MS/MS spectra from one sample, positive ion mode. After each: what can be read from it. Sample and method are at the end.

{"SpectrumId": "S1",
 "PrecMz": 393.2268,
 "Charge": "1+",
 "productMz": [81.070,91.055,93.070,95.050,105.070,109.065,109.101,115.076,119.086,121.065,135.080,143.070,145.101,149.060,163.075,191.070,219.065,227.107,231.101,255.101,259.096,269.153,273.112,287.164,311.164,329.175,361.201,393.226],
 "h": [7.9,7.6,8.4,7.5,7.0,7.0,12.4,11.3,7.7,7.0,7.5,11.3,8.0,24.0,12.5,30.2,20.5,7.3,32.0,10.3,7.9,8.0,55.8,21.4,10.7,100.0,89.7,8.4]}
C22H33O6+; most likely C22H32O6 as [M+H]+. No structure assigned. Confidence 0.81. Observed at 485 s.
Peak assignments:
  81.070 C6H9+
  91.055 C7H7+
  93.070 C7H9+
  95.050 C6H7O+
  105.070 C8H9+
  109.065 C7H9O+
  109.101 C8H13+
  115.076 C6H11O2+
  119.086 C9H11+
  121.065 C8H9O+
  135.080 C9H11O+
  143.070 C7H11O3+
  145.101 C11H13+
  149.060 C9H9O2+
  163.075 C10H11O2+
  191.070 C11H11O3+
  219.065 C12H11O4+
  231.101 C14H15O3+
  311.164 C20H23O3+ (C2H10O3 lost)
  329.175 C20H25O4+ (C2H8O2 lost)
  361.201 C21H29O5+ (CH4O lost)
  393.226 C22H33O6+ precursor

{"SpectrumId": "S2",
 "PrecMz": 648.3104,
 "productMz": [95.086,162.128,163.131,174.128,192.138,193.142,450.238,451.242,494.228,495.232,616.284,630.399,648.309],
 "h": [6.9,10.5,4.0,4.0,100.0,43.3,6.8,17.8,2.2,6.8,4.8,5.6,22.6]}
C35H43N4O8+; most likely C35H42N4O8 as [M+H]+. No structure assigned. Class: Tetrapyrroles and derivatives. The selected precursor is its M+1 isotope peak. Confidence 0.89. Observed at 486 s.

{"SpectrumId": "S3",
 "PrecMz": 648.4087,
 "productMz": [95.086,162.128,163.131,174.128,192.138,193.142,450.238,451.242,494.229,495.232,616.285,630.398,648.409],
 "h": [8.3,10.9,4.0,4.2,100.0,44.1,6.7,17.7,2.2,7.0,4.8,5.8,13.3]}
Fragments with one fitting formula: 162.128 C11H16N+, 95.086 C7H11+. Observed at 486 s.

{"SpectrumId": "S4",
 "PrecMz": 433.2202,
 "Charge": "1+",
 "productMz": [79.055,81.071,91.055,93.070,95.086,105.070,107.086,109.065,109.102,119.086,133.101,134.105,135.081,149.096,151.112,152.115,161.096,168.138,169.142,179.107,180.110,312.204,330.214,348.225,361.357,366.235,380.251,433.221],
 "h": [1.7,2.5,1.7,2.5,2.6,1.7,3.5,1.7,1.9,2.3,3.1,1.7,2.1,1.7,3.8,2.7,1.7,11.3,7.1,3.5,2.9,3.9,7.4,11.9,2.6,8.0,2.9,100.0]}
C22H34NaO7+; most likely C22H34O7 as [M+Na]+. No structure assigned. This ion alone may not settle the call. Confidence 0.80. Observed at 490 s.
Peak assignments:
  79.055 C6H7+
  81.071 C6H9+
  91.055 C7H7+
  93.070 C7H9+
  95.086 C7H11+
  105.070 C8H9+
  107.086 C8H11+
  109.065 C7H9O+
  109.102 C8H13+
  119.086 C9H11+
  133.101 C10H13+
  135.081 C9H11O+
  149.096 C10H13O+
  151.112 C10H15O+
  161.096 C11H13O+
  179.107 C11H15O2+
  433.221 C22H34NaO7+ precursor

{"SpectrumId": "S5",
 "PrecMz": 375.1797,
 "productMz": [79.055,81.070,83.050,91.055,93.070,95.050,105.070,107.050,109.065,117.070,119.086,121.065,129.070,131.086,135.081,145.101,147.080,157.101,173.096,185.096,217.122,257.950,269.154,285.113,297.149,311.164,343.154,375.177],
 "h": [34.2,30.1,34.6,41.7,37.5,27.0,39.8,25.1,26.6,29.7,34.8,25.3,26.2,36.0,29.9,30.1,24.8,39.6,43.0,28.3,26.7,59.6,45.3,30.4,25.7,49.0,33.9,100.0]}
Tentative composition C21H27O6+. Confidence 0.84. Observed at 490 s.
Peak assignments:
  79.055 C6H7+
  81.070 C6H9+
  83.050 C5H7O+
  91.055 C7H7+
  93.070 C7H9+
  95.050 C6H7O+
  105.070 C8H9+
  107.050 C7H7O+
  109.065 C7H9O+
  117.070 C9H9+
  119.086 C9H11+
  121.065 C8H9O+
  129.070 C10H9+
  131.086 C10H11+
  135.081 C9H11O+
  145.101 C11H13+
  147.080 C10H11O+
  157.101 C12H13+
  173.096 C12H13O+
  185.096 C13H13O+
  217.122 C14H17O2+
  269.154 C18H21O2+
  285.113 C17H17O4+ (C4H10O2 lost)
  297.149 C19H21O3+ (C2H6O3 lost)
  311.164 C20H23O3+ (CH2O2 + H2O lost)
  343.154 C20H23O5+ (CH4O lost)
  375.177 C21H27O6+ precursor

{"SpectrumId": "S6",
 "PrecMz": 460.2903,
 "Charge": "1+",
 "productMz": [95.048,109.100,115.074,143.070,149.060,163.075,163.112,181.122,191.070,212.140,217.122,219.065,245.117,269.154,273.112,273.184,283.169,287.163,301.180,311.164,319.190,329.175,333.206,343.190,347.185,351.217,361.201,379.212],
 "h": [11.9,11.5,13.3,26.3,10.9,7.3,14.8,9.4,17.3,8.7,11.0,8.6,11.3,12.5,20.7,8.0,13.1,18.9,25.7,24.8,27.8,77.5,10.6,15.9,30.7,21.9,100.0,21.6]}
Tentative composition C23H42NO8+. Confidence 0.84. Observed at 493 s.
Peak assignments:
  143.070 C7H11O3+
  149.060 C9H9O2+
  163.075 C10H11O2+
  163.112 C11H15O+
  181.122 C11H17O2+
  191.070 C11H11O3+
  217.122 C14H17O2+
  219.065 C12H11O4+
  245.117 C15H17O3+
  329.175 C20H25O4+
  333.206 C20H29O4+
  343.190 C21H27O4+
  347.185 C20H27O5+
  351.217 C20H31O5+
  361.201 C21H29O5+ (C2H13NO3 lost)
  379.212 C21H31O6+ (C2H11NO2 lost)

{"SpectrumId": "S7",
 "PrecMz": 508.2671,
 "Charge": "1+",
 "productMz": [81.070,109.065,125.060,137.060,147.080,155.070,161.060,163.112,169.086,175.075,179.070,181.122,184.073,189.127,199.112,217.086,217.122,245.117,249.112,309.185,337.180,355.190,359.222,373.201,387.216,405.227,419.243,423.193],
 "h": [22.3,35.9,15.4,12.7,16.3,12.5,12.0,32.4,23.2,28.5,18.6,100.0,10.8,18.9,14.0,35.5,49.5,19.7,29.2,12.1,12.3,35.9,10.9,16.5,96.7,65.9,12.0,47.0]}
Fragments with one fitting formula: 163.112 C11H15O+, 155.070 C8H11O3+, 147.080 C10H11O+, 125.060 C7H9O2+, 109.065 C7H9O+, 81.070 C6H9+. Observed at 494 s.

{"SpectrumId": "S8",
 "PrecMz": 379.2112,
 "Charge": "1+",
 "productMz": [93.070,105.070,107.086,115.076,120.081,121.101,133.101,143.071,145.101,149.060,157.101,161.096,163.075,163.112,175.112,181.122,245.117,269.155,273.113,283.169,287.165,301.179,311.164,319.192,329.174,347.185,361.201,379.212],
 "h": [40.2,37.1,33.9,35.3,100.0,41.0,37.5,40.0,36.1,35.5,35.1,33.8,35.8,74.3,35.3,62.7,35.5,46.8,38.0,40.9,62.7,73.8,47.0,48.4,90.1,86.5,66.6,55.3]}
Precursor loses H2O to 361.201, CH4O to 347.185, C2H4O2 to 319.192. Fragments with one fitting formula: 163.112 C11H15O+, 161.096 C11H13O+, 157.101 C12H13+, 145.101 C11H13+, 143.071 C7H11O3+, 133.101 C10H13+, 121.101 C9H13+, 115.076 C6H11O2+, 107.086 C8H11+, 105.070 C8H9+, 93.070 C7H9+. Observed at 494 s.

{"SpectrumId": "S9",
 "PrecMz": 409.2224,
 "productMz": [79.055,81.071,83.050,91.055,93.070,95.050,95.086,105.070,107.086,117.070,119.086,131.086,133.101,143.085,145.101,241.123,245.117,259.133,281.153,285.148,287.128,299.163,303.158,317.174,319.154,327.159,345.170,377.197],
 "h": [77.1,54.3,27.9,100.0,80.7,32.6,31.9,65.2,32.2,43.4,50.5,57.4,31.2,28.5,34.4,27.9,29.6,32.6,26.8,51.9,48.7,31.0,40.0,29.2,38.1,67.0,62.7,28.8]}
Tentative composition C22H33O7+. A better scan would help confirm this. Confidence 0.70. Observed at 496 s.
Peak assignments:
  79.055 C6H7+
  81.071 C6H9+
  83.050 C5H7O+
  91.055 C7H7+
  93.070 C7H9+
  95.050 C6H7O+
  95.086 C7H11+
  105.070 C8H9+
  107.086 C8H11+
  117.070 C9H9+
  119.086 C9H11+
  131.086 C10H11+
  133.101 C10H13+
  143.085 C11H11+
  145.101 C11H13+
  245.117 C15H17O3+
  259.133 C16H19O3+
  281.153 C19H21O2+
  319.154 C18H23O5+ (C4H10O2 lost)
  327.159 C20H23O4+ (C2H10O3 lost)
  345.170 C20H25O5+ (C2H8O2 lost)
  377.197 C21H29O6+ (CH4O lost)

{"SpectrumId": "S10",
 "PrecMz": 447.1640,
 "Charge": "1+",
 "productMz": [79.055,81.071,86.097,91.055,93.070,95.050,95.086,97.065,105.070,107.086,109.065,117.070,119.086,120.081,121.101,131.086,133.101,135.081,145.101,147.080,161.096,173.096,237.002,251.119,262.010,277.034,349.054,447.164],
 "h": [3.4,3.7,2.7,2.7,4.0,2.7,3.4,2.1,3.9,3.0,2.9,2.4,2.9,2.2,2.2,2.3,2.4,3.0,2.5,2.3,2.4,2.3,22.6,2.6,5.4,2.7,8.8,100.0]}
Fragments with one fitting formula: 145.101 C11H13+, 135.081 C9H11O+, 133.101 C10H13+, 131.086 C10H11+, 121.101 C9H13+, 119.086 C9H11+, 117.070 C9H9+, 109.065 C7H9O+, 107.086 C8H11+, 105.070 C8H9+, 97.065 C6H9O+, 95.086 C7H11+, 95.050 C6H7O+, 93.070 C7H9+, 91.055 C7H7+, 86.097 C5H12N+, 81.071 C6H9+, 79.055 C6H7+. Observed at 499 s.

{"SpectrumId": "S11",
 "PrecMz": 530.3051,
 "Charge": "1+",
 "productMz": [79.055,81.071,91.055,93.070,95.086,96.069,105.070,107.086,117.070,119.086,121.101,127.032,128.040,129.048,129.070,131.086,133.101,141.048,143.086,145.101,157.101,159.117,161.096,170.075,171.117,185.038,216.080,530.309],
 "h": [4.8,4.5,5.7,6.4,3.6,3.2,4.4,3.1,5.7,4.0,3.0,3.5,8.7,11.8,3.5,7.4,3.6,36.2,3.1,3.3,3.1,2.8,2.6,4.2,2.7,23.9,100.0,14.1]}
Fragments with one fitting formula: 131.086 C10H11+, 117.070 C9H9+, 93.070 C7H9+, 91.055 C7H7+. Observed at 500 s.

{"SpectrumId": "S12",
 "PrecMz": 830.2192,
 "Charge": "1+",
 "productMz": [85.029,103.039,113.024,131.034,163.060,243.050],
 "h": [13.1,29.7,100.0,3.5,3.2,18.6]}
Fragments with one fitting formula: 113.024 C5H5O3+, 103.039 C4H7O3+, 85.029 C4H5O2+. Observed at 500 s.

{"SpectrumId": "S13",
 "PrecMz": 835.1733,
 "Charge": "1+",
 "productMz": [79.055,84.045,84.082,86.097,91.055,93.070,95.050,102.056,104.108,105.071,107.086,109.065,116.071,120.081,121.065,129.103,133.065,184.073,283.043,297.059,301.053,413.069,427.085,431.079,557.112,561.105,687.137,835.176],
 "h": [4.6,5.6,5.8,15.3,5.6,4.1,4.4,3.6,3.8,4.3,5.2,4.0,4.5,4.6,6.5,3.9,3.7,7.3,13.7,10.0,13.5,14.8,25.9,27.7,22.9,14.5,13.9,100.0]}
Fragments with one fitting formula: 129.103 C6H13N2O+, 121.065 C8H9O+, 116.071 C5H10NO2+, 109.065 C7H9O+, 107.086 C8H11+, 104.108 C5H14NO+, 93.070 C7H9+. Observed at 506 s.

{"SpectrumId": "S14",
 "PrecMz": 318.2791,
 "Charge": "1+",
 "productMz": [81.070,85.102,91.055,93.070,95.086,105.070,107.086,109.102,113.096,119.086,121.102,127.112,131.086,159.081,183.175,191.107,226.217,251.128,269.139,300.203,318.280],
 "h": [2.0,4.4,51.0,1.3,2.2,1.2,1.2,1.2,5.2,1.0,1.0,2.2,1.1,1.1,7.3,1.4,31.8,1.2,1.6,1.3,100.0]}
C21H36NO+; most likely C21H36NO as [M]+. No structure assigned. Class: Benzene and substituted derivatives. Confidence 0.84. Observed at 506 s.
Possible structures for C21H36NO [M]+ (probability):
  CCCCCCC(=O)CCCCC[N+](C)(C)Cc1ccccc1 (in silico): 18%
  other: 82%
Peak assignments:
  85.102 C6H13+
  91.055 C7H7+
  95.086 C7H11+
  113.096 C7H13O+
  127.112 C8H15O+
  183.175 C12H23O+
  226.217 C14H28NO+ (C7H8 lost)
  318.280 C21H36NO+ precursor

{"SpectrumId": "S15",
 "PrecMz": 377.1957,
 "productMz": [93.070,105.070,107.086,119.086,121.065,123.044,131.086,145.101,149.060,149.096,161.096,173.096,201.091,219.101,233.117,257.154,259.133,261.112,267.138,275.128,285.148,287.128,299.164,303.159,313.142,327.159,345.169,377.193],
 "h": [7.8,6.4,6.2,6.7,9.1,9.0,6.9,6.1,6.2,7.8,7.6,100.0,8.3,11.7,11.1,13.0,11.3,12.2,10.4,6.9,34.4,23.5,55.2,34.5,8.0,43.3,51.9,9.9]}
C21H29O6+; most likely C21H28O6 as [M+H]+. No structure assigned. Confidence 0.86. Observed at 514 s.
Peak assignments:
  93.070 C7H9+
  105.070 C8H9+
  107.086 C8H11+
  119.086 C9H11+
  121.065 C8H9O+
  123.044 C7H7O2+
  131.086 C10H11+
  145.101 C11H13+
  149.060 C9H9O2+
  149.096 C10H13O+
  161.096 C11H13O+
  173.096 C12H13O+
  201.091 C13H13O2+
  219.101 C13H15O3+
  233.117 C14H17O3+
  257.154 C17H21O2+
  259.133 C16H19O3+
  261.112 C15H17O4+
  267.138 C18H19O2+
  275.128 C16H19O4+
  285.148 C18H21O3+ (C3H8O3 lost)
  287.128 C17H19O4+ (C4H10O2 lost)
  299.164 C19H23O3+ (C2H6O3 lost)
  303.159 C18H23O4+ (C3H6O2 lost)
  327.159 C20H23O4+ (CH6O2 lost)
  377.193 C21H29O6+ precursor

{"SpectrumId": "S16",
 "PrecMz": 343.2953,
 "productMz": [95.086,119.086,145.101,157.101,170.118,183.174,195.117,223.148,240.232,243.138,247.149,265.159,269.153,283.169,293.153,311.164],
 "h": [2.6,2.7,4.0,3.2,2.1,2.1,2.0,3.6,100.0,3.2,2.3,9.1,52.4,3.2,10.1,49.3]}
The ion is C19H39N2O3+. Much of the strong signal is not assigned to this ion. Observed at 518 s.

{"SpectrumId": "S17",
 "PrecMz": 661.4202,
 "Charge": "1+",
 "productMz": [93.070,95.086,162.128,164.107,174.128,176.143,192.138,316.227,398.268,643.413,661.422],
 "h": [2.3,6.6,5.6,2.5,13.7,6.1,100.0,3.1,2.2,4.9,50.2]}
Ranked ion formulas (unconfirmed): C40H57N2O6+ (91% of fragment height). Top candidate: [M+H]+ of C40H56N2O6. Under C40H57N2O6+: fragments: 643.413 C40H55N2O5+, 192.138 C12H18NO+, 176.143 C12H18N+, 174.128 C12H16N+, 162.128 C11H16N+, 95.086 C7H11+. Observed at 518 s.

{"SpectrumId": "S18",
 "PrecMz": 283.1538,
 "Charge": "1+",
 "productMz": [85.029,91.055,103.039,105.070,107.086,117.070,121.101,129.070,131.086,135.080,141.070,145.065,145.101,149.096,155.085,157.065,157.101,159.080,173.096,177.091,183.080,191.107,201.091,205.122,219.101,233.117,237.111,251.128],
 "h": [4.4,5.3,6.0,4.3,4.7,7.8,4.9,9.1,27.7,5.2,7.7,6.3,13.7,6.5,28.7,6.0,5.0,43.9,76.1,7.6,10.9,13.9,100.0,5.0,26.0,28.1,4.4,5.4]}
C15H23O5+; most likely C15H22O5 as [M+H]+. No structure assigned. Confidence 0.89. Observed at 519 s.
Peak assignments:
  85.029 C4H5O2+
  91.055 C7H7+
  103.039 C4H7O3+
  105.070 C8H9+
  107.086 C8H11+
  117.070 C9H9+
  121.101 C9H13+
  129.070 C10H9+
  131.086 C10H11+
  135.080 C9H11O+
  141.070 C11H9+
  145.065 C10H9O+
  145.101 C11H13+
  149.096 C10H13O+
  155.085 C12H11+
  157.101 C12H13+
  173.096 C12H13O+
  177.091 C11H13O2+
  183.080 C13H11O+
  191.107 C12H15O2+ (C3H8O3 lost)
  201.091 C13H13O2+ (C2H10O3 lost)
  205.122 C13H17O2+ (C2H6O3 lost)
  219.101 C13H15O3+ (C2H8O2 lost)
  233.117 C14H17O3+ (CH6O2 lost)
  251.128 C14H19O4+ (CH4O lost)

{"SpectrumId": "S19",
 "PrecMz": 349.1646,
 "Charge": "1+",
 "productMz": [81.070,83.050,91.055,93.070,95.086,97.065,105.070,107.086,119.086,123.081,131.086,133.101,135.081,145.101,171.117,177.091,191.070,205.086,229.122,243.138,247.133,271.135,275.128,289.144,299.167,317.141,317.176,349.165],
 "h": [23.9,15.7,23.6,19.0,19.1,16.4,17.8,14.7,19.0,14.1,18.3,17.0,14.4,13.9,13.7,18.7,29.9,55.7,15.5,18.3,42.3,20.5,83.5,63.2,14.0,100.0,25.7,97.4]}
Tentative composition C19H25O6+. Confidence 0.52. Observed at 521 s.
Peak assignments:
  81.070 C6H9+
  83.050 C5H7O+
  91.055 C7H7+
  93.070 C7H9+
  95.086 C7H11+
  97.065 C6H9O+
  105.070 C8H9+
  107.086 C8H11+
  119.086 C9H11+
  123.081 C8H11O+
  131.086 C10H11+
  133.101 C10H13+
  135.081 C9H11O+
  145.101 C11H13+
  171.117 C13H15+
  177.091 C11H13O2+
  191.070 C11H11O3+
  205.086 C12H13O3+
  229.122 C15H17O2+
  243.138 C16H19O2+
  247.133 C15H19O3+
  275.128 C16H19O4+ (C3H6O2 lost)
  289.144 C17H21O4+ (C2H4O2 lost)
  349.165 C19H25O6+ precursor

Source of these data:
Species named by the depositors: Lingulodinium
Instrument: Q Exactive
Setting: coastal pier, red tide bloom
Material: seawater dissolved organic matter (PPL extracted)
Method: positive mode
Study: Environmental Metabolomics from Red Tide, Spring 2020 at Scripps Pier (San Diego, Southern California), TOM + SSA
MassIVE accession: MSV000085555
